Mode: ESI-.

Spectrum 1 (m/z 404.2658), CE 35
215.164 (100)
Likely formula C19H37NO5 ([M+HCOO]-, ion C20H38NO7-). Class: Fatty Acyls. RT 9.2 min.

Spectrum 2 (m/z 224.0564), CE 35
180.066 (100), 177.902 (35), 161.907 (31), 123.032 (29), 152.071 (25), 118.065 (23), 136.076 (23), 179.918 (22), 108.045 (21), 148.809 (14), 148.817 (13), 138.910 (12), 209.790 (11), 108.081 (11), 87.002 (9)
Peaks explained: 180.066 C9H10NO3-, 152.071 C8H10NO2-, 136.076 C8H10NO-, 118.065 C8H8N-, 108.081 C7H10N-, 108.045 C6H6NO-. Likely formula C10H11NO5 ([M-H]-, ion C10H10NO5-). RT 7.8 min.
Possible structures for C10H11NO5 [M-H]- (probability): 3-[4-(carboxymethyl)-5-formyl-1H-pyrrol-3-yl]propanoic acid, O=Cc1[nH]cc(CCC(=O)O)c1CC(=O)O: 0.31; 3-[4-(carboxymethyl)-2-formyl-1H-pyrrol-3-yl]propanoic acid, O=Cc1[nH]cc(CC(=O)O)c1CCC(=O)O: 0.10; CC1(C(=O)O)CC(=CC=O)C=C(C(=O)O)N1: 0.06; Cc1c(C(=O)O)[nH]c(C=O)c1CCC(=O)O: 0.04; none of these: 0.49

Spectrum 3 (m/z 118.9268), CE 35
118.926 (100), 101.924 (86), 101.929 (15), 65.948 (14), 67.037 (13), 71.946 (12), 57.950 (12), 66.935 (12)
Likely inorganic or metal-containing ion. RT 6.4 min.

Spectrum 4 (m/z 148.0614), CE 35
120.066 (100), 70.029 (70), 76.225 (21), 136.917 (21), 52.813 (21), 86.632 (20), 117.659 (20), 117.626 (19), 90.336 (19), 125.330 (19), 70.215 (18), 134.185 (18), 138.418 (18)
Main product ions: 120.066 C4H10NO3-, 70.029 C3H4NO-. Ion formula probably C5H10NO4-. Some main peaks are unassigned, so the spectrum may be mixed. RT 9.0 min.

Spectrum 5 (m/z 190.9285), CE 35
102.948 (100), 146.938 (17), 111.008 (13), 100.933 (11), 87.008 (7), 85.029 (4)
Likely inorganic or metal-containing ion. RT 7.1 min.

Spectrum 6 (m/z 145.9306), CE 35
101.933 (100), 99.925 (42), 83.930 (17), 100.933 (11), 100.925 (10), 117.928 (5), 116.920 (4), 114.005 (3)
Likely inorganic or metal-containing ion. RT 7.6 min.

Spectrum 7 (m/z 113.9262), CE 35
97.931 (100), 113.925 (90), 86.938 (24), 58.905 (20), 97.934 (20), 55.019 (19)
Likely inorganic or metal-containing ion. RT 6.7 min.

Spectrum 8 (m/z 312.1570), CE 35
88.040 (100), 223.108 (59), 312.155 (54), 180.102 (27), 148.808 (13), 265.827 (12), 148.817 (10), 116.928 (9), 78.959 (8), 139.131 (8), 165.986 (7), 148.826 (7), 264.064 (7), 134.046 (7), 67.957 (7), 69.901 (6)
The ion is C14H22N3O5-. This scan alone may not settle the call. RT 6.9 min.

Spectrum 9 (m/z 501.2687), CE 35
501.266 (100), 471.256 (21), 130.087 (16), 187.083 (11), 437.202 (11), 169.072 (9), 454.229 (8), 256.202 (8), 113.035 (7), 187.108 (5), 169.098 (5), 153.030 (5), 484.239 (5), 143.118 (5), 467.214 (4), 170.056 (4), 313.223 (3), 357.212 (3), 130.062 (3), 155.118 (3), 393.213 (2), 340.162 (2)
Main product ions: 471.256 C20H35N6O7-, 187.083 C6H11N4O3-, 130.087 C6H12NO2-. Ion formula probably C21H37N6O8-. RT 7.9 min.

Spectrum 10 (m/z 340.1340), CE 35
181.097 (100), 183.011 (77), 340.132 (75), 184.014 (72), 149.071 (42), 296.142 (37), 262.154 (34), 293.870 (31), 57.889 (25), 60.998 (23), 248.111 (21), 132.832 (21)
Tentatively Ciclacillin, CC1(C)SC2C(NC(=O)C3(N)CCCCC3)C(=O)N2C1C(=O)O or a related isomer (C15H23N3O4S, [M-H]-). RT 9.0 min.
Possible structures for C15H23N3O4S [M-H]- (probability): Ciclacillin, CC1(C)SC2C(NC(=O)C3(N)CCCCC3)C(=O)N2C1C(=O)O: 0.51; none of these: 0.49

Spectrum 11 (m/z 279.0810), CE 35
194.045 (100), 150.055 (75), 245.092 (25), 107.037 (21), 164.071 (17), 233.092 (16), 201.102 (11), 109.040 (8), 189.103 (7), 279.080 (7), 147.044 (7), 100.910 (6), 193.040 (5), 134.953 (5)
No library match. No confident formula. Losses from the precursor: H2S to 245.092. RT 7.7 min.

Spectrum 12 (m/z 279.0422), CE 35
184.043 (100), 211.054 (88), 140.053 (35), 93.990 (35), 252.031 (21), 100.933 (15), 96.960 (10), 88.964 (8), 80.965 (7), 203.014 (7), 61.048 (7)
Likely formula C9H12N2O2S ([M-H+HCOONa]-, ion C10H12N2NaO4S-). Another ion of the same compound would help confirm this. RT 8.5 min.

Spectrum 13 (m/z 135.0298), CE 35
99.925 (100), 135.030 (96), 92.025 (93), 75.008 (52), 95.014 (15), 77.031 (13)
The ion is C4H7O5-. This scan alone may not settle the call. The spectrum may be mixed. RT 6.4 min.

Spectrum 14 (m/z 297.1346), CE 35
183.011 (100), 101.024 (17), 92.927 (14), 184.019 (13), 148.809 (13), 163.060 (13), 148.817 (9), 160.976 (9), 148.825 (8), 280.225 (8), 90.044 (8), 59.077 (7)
The ion is C15H21O6-. This scan alone may not settle the call. The spectrum may be mixed. RT 8.4 min.

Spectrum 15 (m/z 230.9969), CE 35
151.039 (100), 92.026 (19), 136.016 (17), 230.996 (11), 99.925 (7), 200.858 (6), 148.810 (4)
Likely formula C8H8O6S ([M-H]-, ion C8H7O6S-). This scan alone may not settle the call. RT 9.1 min.
Possible structures for C8H8O6S [M-H]- (probability): methyl-4-hydroxybenzoate O-sulfate, COC(=O)c1ccc(OS(=O)(=O)O)cc1: 0.07; Vanillin-4-sulfate, COc1cc(C=O)ccc1OS(=O)(=O)O: 0.03; none of these: 0.90

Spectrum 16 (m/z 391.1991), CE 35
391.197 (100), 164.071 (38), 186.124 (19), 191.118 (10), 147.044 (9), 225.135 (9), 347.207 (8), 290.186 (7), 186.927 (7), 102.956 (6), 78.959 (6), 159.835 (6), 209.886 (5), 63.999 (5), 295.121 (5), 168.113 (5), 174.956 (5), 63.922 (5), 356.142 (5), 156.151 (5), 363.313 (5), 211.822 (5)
Fragment formulas: 191.118 C11H15N2O-, 186.124 C8H16N3O2-, 164.071 C9H10NO2-, 147.044 C9H7O2-. Ion formula probably C19H27N4O5-. RT 7.5 min.

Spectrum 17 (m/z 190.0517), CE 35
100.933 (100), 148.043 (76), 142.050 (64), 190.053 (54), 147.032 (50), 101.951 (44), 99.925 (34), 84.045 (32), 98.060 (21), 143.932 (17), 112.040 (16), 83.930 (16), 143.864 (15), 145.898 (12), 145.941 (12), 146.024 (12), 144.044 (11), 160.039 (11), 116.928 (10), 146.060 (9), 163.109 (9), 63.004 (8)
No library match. No confident formula. Losses from the precursor: CH2O to 160.039, CH2O2 to 144.044. RT 6.0 min.

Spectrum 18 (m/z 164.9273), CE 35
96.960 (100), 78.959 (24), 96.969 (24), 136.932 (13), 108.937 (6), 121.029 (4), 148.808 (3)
Likely inorganic or metal-containing ion. The spectrum may be mixed. RT 6.9 min.

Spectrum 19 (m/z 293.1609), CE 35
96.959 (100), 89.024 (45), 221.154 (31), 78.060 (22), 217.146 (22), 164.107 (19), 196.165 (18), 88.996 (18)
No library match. No confident formula. RT 9.0 min.

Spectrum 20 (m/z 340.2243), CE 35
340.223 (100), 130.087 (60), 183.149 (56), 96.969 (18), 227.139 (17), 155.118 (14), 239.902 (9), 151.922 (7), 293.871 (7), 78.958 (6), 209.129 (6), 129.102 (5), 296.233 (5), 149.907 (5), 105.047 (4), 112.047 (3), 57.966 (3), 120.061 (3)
Tentatively diprotin A, CCC(C)C(N)C(=O)N1CCCC1C(=O)NC(C(=O)O)C(C)CC or a related isomer (C17H31N3O4, [M-H]-). RT 7.6 min.

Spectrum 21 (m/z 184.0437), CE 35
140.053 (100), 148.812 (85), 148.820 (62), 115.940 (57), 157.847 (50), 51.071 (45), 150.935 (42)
Ion formula probably C8H10NO2S-. This scan alone may not settle the call. Some main peaks are unassigned, so the spectrum may be mixed. RT 8.4 min.

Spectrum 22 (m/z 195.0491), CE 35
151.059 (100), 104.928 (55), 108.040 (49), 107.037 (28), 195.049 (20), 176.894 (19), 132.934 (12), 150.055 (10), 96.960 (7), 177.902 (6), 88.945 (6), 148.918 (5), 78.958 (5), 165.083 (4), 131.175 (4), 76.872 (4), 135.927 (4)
Ion formula probably C9H8NO4-. What was isolated is the M+1 isotope of that ion. RT 7.5 min.

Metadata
Species: Homo sapiens
Acquired on: Thermo Fusion Tribrid Orbitrap
Material: colon biopsy
Treatment: after FMT-AID
Clinical group: ulcerative colitis
Sample metadata: chromatography: Reversed phase; ACQUITY UPLC CSH C18 (100 x 1 mm, 1.7 um); factor: Post-FMT; sample source: Biopsy
Title: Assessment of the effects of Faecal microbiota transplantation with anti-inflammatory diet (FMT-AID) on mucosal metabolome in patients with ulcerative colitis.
